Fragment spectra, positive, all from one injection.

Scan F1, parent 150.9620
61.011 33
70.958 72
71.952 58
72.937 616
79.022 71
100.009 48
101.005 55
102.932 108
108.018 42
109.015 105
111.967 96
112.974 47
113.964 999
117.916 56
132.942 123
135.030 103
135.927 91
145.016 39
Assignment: Reads as inorganic or metal-containing ion. Confidence 0.80. Retention time: 51 s.

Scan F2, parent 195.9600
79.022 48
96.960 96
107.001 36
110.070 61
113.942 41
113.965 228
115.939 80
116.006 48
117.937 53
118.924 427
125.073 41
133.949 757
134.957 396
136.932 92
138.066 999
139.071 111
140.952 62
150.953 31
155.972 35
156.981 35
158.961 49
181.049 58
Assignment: Reads as inorganic or metal-containing ion. Confidence 0.80. Retention time: 51 s.

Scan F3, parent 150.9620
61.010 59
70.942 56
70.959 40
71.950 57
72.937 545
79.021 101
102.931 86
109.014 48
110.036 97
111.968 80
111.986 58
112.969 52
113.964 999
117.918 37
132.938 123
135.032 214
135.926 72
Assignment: Reads as inorganic or metal-containing ion. Confidence 0.80. Retention time: 52 s.

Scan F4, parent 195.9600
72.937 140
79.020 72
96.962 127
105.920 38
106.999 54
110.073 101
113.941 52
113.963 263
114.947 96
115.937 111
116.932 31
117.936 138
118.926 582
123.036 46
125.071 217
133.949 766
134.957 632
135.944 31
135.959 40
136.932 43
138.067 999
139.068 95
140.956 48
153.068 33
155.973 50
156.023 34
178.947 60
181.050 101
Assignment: Reads as inorganic or metal-containing ion. Confidence 0.80. Retention time: 53 s.

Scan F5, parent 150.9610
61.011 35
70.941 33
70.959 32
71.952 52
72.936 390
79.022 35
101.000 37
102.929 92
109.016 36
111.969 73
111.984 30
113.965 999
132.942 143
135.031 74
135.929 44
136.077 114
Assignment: Reads as inorganic or metal-containing ion. Confidence 0.80. Retention time: 53 s.

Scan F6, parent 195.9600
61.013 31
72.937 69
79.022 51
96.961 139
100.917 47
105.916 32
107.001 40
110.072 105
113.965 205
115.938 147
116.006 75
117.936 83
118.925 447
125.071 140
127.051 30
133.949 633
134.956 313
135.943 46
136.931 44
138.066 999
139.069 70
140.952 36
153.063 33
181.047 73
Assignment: Reads as inorganic or metal-containing ion. Confidence 0.80. Retention time: 54 s.

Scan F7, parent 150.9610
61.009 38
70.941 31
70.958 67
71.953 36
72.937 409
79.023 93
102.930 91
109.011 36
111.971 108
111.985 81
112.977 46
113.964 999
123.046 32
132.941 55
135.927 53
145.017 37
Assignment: Reads as inorganic or metal-containing ion. Confidence 0.80. Retention time: 56 s.

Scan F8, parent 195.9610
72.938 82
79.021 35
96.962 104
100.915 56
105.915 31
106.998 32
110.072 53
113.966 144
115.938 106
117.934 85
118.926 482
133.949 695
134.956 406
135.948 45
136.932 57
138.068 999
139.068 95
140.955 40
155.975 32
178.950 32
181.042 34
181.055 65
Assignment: Reads as inorganic or metal-containing ion. Confidence 0.80. Retention time: 57 s.

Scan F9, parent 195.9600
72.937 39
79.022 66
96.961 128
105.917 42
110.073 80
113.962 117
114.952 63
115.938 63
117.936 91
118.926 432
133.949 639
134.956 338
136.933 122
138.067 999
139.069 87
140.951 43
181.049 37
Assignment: Reads as inorganic or metal-containing ion. Confidence 0.80. Retention time: 58 s.

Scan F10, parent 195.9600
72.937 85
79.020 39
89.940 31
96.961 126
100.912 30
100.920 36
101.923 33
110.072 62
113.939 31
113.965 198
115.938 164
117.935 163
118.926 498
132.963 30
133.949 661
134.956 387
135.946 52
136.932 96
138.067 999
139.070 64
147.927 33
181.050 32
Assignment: Reads as inorganic or metal-containing ion. Confidence 0.80. Retention time: 59 s.

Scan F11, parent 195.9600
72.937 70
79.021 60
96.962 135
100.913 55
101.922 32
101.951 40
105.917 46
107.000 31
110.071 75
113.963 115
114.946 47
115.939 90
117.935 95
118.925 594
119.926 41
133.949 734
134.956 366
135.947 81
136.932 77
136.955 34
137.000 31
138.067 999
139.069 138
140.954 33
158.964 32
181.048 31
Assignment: Reads as inorganic or metal-containing ion. Confidence 0.80. Retention time: 60 s.

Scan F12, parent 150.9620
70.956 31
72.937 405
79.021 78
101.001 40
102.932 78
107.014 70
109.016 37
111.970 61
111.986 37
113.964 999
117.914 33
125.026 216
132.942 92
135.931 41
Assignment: Reads as inorganic or metal-containing ion. Confidence 0.80. Retention time: 61 s.

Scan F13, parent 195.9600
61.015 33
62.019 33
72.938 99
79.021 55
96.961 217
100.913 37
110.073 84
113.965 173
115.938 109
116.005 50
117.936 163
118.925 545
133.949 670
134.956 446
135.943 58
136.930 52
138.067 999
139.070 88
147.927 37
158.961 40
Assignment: Reads as inorganic or metal-containing ion. Confidence 0.80. Retention time: 62 s.

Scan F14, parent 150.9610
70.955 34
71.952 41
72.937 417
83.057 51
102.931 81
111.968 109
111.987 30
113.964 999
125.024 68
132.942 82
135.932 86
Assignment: Reads as inorganic or metal-containing ion. Confidence 0.80. Retention time: 70 s.

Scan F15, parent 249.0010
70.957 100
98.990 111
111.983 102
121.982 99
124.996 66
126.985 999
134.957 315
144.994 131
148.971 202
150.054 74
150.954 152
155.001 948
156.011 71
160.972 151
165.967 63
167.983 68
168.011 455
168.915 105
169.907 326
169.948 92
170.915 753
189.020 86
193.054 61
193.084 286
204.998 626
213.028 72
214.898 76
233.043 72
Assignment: Likely iron adduct ion: FeC11H13OS+. Confidence 0.80. Retention time: 74 s.

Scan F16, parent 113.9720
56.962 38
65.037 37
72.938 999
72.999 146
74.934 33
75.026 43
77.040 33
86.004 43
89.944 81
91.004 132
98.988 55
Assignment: Reads as inorganic or metal-containing ion. A better scan would help confirm this. Confidence 0.78. Retention time: 78 s.

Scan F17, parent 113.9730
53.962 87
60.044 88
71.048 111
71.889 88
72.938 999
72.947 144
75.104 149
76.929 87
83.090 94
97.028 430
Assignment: Reads as inorganic or metal-containing ion. A better scan would help confirm this. Confidence 0.51. Retention time: 84 s.

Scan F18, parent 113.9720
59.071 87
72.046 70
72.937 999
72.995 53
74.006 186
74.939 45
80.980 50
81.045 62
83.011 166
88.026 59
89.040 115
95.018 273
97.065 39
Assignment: Reads as inorganic or metal-containing ion. A better scan would help confirm this. Confidence 0.78. Retention time: 86 s.

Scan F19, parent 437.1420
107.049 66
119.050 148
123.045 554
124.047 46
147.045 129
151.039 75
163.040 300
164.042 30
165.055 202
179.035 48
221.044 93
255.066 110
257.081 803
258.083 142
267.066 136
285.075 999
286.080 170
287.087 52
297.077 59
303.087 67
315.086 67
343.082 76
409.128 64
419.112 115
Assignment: Likely formula C21H24O10 ([M+H]+, ion C21H25O10+). Confidence 0.78. Retention time: 188 s.
Annotated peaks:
- m/z 107.049 C7H7O+
- m/z 119.050 C8H7O+
- m/z 123.045 C7H7O2+
- m/z 147.045 C9H7O2+
- m/z 151.039 C8H7O3+
- m/z 163.040 C9H7O3+
- m/z 165.055 C9H9O3+
- m/z 179.035 C9H7O4+
- m/z 221.044 C11H9O5+
- m/z 255.066 C15H11O4+
- m/z 257.081 C15H13O4+
- m/z 285.075 C16H13O5+
- m/z 303.087 C16H15O6+
- m/z 315.086 C17H15O6+
- m/z 343.082 C18H15O7+

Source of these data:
Source: Camellia sinensis
Sample metadata: material: green tea
Title: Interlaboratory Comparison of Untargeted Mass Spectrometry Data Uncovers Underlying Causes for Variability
Keywords: natural products, green tea, comparison
Repository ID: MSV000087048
